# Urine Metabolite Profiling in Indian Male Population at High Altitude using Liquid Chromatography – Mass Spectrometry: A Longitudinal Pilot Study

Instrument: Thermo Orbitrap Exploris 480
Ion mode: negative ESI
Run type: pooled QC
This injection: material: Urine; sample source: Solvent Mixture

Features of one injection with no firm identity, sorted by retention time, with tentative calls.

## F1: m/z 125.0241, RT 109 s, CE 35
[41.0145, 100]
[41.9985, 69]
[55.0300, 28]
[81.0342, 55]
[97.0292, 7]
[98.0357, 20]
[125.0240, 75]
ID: Composition C6H5O3-; not identified further. May be an in-source fragment. Some main peaks are unassigned, so the spectrum may be mixed.

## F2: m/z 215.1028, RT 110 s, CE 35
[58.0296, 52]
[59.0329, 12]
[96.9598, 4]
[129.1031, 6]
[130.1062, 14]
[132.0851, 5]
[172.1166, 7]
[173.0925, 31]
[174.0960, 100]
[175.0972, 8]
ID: Composition C9H15N2O4-; not identified further. Some main peaks are unassigned, so the spectrum may be mixed.

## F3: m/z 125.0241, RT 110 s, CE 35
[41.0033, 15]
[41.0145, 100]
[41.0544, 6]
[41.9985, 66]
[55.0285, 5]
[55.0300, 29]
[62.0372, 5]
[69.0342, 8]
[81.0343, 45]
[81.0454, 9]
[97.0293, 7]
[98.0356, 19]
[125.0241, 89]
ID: Composition C6H5O3-; not identified further. May be an in-source fragment. Some main peaks are unassigned, so the spectrum may be mixed.
